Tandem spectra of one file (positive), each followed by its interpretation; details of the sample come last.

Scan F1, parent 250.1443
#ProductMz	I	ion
250.1442	100	precursor
232.0988	4
232.1357	3
126.0546	3	C6H8NO2+
218.1012	3
138.0555	3	C7H8NO2+
190.1230	2	C12H16NO+ (C2H4O2 lost)
154.0864	2	C8H12NO2+ (C6H8O lost)
200.0920	2
111.0441	2	C6H7O2+
204.1028	2	C12H14NO2+ (C2H6O lost)
204.1396	2	C13H18NO+ (CH2O2 lost)
176.1071	2	C11H14NO+ (C3H6O2 lost)
128.0708	2	C6H10NO2+
84.0444	1	C4H6NO+
98.0602	1	C5H8NO+
158.0816	1	C7H12NO3+ (C7H8 lost)
194.9977	1
206.1171	1	C12H16NO2+ (C2H4O lost)
97.0289	1	C5H5O2+
232.1155	1
140.0710	1	C7H10NO2+
Result: Best ion formula, uncertain: C14H20NO3+. It comes off at 0.7 min.

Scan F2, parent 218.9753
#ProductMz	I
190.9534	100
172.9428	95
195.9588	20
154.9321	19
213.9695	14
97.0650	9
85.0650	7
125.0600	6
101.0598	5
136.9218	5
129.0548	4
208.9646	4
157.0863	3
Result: Reads as inorganic or metal-containing ion. It comes off at 0.7 min.

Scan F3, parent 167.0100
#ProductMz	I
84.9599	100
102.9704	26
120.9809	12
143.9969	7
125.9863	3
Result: Likely calcium adduct ion: CaC3H8N2O2Na+. It comes off at 0.7 min.

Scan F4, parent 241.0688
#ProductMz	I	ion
181.0475	100	C7H10NaO4+ (C2H4O2 lost)
241.0683	80	precursor
142.9387	40
159.0659	30	C7H11O4+ (C2H3NaO2 lost)
107.0855	25
101.0597	24	C5H9O2+
176.9357	22
194.9465	19
121.1013	19
135.0804	19
181.0861	17
83.0492	17	C5H7O+
111.0440	16	C6H7O2+
93.0699	10	C7H9+
163.1118	9
84.9599	9
194.9248	9
121.0650	9	C8H9O+
223.1332	9
199.1086	9
222.8995	9
163.0757	9
Result: [M+Na]+ of C9H14O6; a weak lead is triacetin, CC(=O)OCC(COC(C)=O)OC(C)=O or something close to it. It comes off at 0.7 min.
Possible structures for C9H14O6 [M+Na]+ (probability): 12% triacetin, CC(=O)OCC(COC(C)=O)OC(C)=O | 88% something else

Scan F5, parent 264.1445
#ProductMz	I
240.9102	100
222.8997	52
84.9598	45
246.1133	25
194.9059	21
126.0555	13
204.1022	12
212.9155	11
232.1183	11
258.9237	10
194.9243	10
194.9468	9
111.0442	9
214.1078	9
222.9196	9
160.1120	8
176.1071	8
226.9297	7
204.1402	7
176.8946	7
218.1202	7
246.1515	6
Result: Reads as inorganic or metal-containing ion. It comes off at 0.8 min.

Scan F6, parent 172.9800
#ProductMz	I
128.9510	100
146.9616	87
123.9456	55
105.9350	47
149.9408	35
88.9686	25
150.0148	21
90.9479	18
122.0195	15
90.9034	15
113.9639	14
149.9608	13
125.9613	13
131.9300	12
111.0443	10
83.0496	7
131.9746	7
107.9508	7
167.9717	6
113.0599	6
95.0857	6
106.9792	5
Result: Reads as inorganic or metal-containing ion. It comes off at 0.8 min.

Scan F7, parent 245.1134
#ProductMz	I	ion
245.1138	100	precursor
186.1002	17
230.0901	12	C9H14N2O5+•
111.0445	9	C6H7O2+
129.0549	5	C6H9O3+
101.0599	4	C5H9O2+
83.0492	3	C5H7O+
227.1046	3
199.1098	3
209.0931	3	C10H13N2O3+ (2 H2O lost)
97.0286	3	C5H5O2+
109.0650	3	C7H9O+
84.0445	2	C4H6NO+
187.0973	1	C9H15O4+ (CH2N2O lost)
95.0859	1	C7H11+
93.0701	1	C7H9+
157.1016	1
126.0552	1	C6H8NO2+
95.0493	1	C6H7O+
137.0707	1	C7H9N2O+
85.0285	1	C4H5O2+
98.9844	1
Result: [M+H]+ of C10H16N2O5; best candidate, uncertain: Palythine, COC1=C(NCC(=O)O)CC(O)(CO)CC1=N. Class: Carboxylic acids and derivatives. It comes off at 0.8 min.
Possible structures for C10H16N2O5 [M+H]+ (probability): 52% Palythine, COC1=C(NCC(=O)O)CC(O)(CO)CC1=N | 48% something else

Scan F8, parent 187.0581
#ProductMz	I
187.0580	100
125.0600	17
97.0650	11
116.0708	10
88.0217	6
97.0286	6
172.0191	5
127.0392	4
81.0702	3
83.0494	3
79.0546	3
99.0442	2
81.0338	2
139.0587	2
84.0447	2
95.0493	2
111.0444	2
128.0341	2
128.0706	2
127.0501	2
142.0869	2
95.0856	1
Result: Ion C6H12NaO5+, likely [M+Na]+ of C6H12O5; structure open. It comes off at 0.8 min.

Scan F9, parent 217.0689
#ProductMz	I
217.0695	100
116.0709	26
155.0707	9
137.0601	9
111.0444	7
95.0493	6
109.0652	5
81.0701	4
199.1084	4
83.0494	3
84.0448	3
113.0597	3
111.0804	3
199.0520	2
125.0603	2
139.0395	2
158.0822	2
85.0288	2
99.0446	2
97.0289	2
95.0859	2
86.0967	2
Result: Ion C7H14NaO6+, likely [M+Na]+ of C7H14O6; structure open. It comes off at 0.9 min.

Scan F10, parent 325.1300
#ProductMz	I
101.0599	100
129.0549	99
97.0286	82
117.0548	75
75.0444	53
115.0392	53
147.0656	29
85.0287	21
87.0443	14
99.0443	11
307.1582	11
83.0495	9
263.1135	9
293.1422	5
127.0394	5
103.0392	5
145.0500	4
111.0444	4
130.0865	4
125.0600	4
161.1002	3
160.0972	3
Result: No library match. Formula candidates: C17H17N4O3+, score 0.63. The first would be C17H16N4O3 as [M+H]+. Under C17H17N4O3+: peaks explained: 129.0549 C6H9O3+, 127.0394 C6H7O3+, 117.0548 C5H9O3+, 115.0392 C5H7O3+, 111.0444 C6H7O2+, 103.0392 C4H7O3+, 101.0599 C5H9O2+, 99.0443 C5H7O2+, 97.0286 C5H5O2+, 87.0443 C4H7O2+, 85.0287 C4H5O2+, 83.0495 C5H7O+, 75.0444 C3H7O2+. It comes off at 0.9 min.

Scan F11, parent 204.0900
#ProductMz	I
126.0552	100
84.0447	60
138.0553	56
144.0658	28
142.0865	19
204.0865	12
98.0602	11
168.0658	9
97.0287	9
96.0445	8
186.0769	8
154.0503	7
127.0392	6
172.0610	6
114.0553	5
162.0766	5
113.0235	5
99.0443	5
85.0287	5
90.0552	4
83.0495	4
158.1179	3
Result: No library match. No formula scored well. Small ions: 138.0553 C7H8NO2+, 98.0602 C5H8NO+, 96.0445 C5H6NO+, 84.0447 C4H6NO+. It comes off at 0.9 min.

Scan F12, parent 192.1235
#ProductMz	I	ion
119.0494	100
160.0972	45	C7H14NO3+ (CH4O lost)
118.0865	45	C5H12NO2+ (C3H6O2 lost)
84.0447	36	C4H6NO+
98.0603	31	C5H8NO+ (C3H10O3 lost)
192.1228	24	precursor
119.9938	23
123.9647	20
100.0758	13	C5H10NO+ (C3H8O3 lost)
174.1133	13	C8H16NO3+ (H2O lost)
142.0864	13	C7H12NO2+ (CH6O2 lost)
86.0603	12	C4H8NO+
133.0322	11
128.0709	10	C6H10NO2+ (C2H8O2 lost)
114.0916	8	C6H12NO+ (C2H6O3 lost)
85.0288	8	C4H5O2+
88.0758	7	C4H10NO+
102.0551	6	C4H8NO2+ (C4H10O2 lost)
101.0598	6	C5H9O2+ (C3H9NO2 lost)
112.0758	6	C6H10NO+ (C2H8O3 lost)
97.0650	6	C6H9O+ (C2H9NO3 lost)
128.0198	5
Result: Ion C8H18NO4+, likely [M+H]+ of C8H17NO4; structure open. Class: Organooxygen compounds. It comes off at 0.9 min.

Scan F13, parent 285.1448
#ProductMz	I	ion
285.1447	100	precursor
270.1214	17	C12H18N2O5+•
197.0925	12	C9H13N2O3+ (C4H8O2 lost)
252.1111	10	C12H16N2O4+•
239.1033	10	C11H15N2O4+ (C2H6O lost)
225.1242	6	C11H17N2O3+ (C2H4O2 lost)
239.1407	6
224.1156	5	C11H16N2O3+•
97.0288	3	C5H5O2+
226.1320	3	C11H18N2O3+•
253.1176	2
267.0978	2
138.0551	1	C7H8NO2+
195.1134	1	C10H15N2O2+ (C3H6O3 lost)
83.0496	1	C5H7O+
128.0705	1	C6H10NO2+
81.0701	1	C6H9+
93.0701	1	C7H9+
267.1351	1	C13H19N2O4+ (H2O lost)
85.0288	1	C4H5O2+
152.0704	1	C8H10NO2+
225.0899	1
Result: Likely Palythene, CC=CNC1=C(OC)C(=NCC(=O)O)CC(O)(CO)C1 (C13H20N2O5, [M+H]+). Class: Carboxylic acids and derivatives. It comes off at 0.9 min.
Possible structures for C13H20N2O5 [M+H]+ (probability): 74% Palythene, CC=CNC1=C(OC)C(=NCC(=O)O)CC(O)(CO)C1 | 26% something else

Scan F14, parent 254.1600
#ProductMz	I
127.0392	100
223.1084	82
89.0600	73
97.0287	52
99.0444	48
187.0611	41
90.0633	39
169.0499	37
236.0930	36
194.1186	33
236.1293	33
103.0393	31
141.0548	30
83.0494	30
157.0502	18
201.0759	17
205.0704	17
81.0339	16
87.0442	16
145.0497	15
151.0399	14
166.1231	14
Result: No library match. No formula scored well. Small ions: 89.0600 C4H9O2+. It comes off at 0.9 min.

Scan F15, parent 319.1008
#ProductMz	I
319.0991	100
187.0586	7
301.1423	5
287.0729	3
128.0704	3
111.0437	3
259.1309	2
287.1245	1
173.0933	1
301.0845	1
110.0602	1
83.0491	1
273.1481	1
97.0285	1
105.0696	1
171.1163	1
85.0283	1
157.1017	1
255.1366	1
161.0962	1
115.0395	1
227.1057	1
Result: Best ion formula, uncertain: C11H20NaO9+. This scan alone may not settle the call. It comes off at 0.9 min.

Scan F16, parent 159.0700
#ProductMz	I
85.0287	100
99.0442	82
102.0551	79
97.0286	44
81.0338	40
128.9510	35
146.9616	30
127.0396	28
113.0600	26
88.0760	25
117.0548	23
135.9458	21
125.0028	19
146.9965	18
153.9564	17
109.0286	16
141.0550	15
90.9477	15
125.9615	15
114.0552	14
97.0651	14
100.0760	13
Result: Reads as inorganic or metal-containing ion. This scan alone may not settle the call. It comes off at 0.9 min.

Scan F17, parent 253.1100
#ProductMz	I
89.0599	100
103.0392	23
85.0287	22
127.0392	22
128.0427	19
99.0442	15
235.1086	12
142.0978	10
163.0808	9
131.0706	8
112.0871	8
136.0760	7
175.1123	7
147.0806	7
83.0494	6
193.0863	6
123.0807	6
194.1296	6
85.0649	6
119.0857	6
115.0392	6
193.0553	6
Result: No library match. No formula scored well. Small ions: 136.0760 C8H10NO+, 131.0706 C6H11O3+, 123.0807 C8H11O+, 119.0857 C9H11+, 112.0871 C5H10N3+, 103.0392 C4H7O3+, 89.0599 C4H9O2+, 85.0649 C5H9O+, 83.0494 C5H7O+. It comes off at 0.9 min.

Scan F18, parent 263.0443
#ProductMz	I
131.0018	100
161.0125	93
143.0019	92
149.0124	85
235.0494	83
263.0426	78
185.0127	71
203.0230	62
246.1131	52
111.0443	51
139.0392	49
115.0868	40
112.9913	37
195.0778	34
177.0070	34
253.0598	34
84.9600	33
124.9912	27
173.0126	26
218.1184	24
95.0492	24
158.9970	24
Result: Reads as metal adduct ion. It comes off at 0.9 min.

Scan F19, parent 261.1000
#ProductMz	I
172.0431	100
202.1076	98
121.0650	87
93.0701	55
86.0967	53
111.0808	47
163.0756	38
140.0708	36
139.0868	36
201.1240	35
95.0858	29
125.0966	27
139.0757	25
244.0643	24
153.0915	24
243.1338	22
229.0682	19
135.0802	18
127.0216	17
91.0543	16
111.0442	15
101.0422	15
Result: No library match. No formula scored well. Small ions: 153.0915 C9H13O2+, 140.0708 C7H10NO2+, 139.0868 C7H11N2O+, 139.0757 C8H11O2+, 135.0802 C9H11O+, 125.0966 C8H13O+, 121.0650 C8H9O+, 111.0808 C7H11O+, 111.0442 C6H7O2+, 95.0858 C7H11+, 93.0701 C7H9+, 91.0543 C7H7+, 86.0967 C5H12N+. It comes off at 1.0 min.

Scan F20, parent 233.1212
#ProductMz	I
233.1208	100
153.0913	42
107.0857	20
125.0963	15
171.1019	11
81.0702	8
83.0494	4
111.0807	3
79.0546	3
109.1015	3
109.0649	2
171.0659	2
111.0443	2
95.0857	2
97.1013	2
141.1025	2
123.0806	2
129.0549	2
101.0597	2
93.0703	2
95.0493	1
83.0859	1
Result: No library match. Formula candidates: C11H21O3S+, score 0.67. Under C11H21O3S+: main product ions: 171.1019 C9H15O3+, 153.0913 C9H13O2+, 125.0963 C8H13O+, 123.0806 C8H11O+, 111.0807 C7H11O+, 111.0443 C6H7O2+, 109.1015 C8H13+, 109.0649 C7H9O+, 107.0857 C8H11+, 97.1013 C7H13+, 95.0857 C7H11+, 83.0494 C5H7O+, 81.0702 C6H9+, 79.0546 C6H7+. It comes off at 1.0 min.

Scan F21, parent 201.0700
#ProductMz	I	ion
201.0710	100	precursor
139.0757	14	C8H11O2+ (H2N2S lost)
159.1130	11
186.0462	10	C7H10N2O2S+•
111.0443	8	C6H7O2+ (C2H6N2S lost)
111.0807	6	C7H11O+ (CH2N2OS lost)
168.0354	6	C7H8N2OS+•
127.0156	5
93.0701	5	C7H9+
170.0815	4
129.0549	4
171.0704	4
95.0857	4	C7H11+
99.0441	4	C5H7O2+
128.0706	4	C6H10NO2+ (C2H3NS lost)
97.0651	4	C6H9O+
114.0915	3	C6H12NO+ (C2HNOS lost)
83.0494	3	C5H7O+
142.0562	3
141.0545	3
114.0551	3	C5H8NO2+ (C3H5NS lost)
95.0491	3	C6H7O+
Result: Best ion formula, uncertain: C8H13N2O2S+. This scan alone may not settle the call. It comes off at 1.0 min.

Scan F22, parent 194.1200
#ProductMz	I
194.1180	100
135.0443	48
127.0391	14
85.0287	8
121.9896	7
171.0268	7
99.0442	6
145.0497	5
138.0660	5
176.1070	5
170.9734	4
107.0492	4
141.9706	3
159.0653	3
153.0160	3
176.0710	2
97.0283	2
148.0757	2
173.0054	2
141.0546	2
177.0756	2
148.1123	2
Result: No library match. No formula scored well. It comes off at 1.0 min.

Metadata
Source given for the study: environmental samples
Instrument: Q Exactive
Sample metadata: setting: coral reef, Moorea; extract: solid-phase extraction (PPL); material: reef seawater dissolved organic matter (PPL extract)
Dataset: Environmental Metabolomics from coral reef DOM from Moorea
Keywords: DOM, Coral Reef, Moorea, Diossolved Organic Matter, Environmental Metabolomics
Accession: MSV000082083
